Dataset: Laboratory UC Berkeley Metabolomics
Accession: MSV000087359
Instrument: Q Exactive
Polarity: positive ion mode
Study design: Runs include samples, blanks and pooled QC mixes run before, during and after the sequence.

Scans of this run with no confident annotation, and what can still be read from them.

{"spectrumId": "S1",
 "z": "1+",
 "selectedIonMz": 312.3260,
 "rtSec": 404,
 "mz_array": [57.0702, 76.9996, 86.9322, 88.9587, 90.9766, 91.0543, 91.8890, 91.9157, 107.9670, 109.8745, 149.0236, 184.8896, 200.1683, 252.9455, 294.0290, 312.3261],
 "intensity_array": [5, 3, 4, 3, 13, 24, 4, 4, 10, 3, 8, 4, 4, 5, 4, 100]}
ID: Tentative composition C20H42NO+. This scan alone may not settle the call.

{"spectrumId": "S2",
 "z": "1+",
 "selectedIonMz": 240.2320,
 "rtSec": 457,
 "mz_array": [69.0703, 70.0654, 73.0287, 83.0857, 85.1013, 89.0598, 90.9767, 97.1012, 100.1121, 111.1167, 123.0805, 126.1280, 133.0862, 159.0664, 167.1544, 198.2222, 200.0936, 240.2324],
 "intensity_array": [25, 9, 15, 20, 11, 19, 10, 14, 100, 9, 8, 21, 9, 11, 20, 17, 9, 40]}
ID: Tentative composition C15H30NO+.
Fragment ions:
  240.2324: C15H30NO+ (precursor)
  198.2222: C13H28N+ (C2H2O lost)
  126.1280: C8H16N+
  123.0805: C8H11O+
  111.1167: C8H15+
  100.1121: C6H14N+
  97.1012: C7H13+
  85.1013: C6H13+
  83.0857: C6H11+
  70.0654: C4H8N+
  69.0703: C5H9+

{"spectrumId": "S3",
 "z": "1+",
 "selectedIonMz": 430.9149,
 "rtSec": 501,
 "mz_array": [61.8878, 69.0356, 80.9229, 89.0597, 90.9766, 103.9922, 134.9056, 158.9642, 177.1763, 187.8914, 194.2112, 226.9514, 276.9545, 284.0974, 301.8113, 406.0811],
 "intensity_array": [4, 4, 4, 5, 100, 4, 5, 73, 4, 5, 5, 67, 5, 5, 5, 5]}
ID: Reads as salt cluster ion (C6H6O12Na7+).

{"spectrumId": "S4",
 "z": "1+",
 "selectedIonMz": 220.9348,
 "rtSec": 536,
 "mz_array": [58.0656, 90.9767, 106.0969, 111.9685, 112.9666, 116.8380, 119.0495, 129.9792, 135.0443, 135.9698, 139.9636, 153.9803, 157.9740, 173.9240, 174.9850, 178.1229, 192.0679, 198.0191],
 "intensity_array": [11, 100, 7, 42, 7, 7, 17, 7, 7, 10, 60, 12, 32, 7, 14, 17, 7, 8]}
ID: Likely inorganic or metal-containing ion.
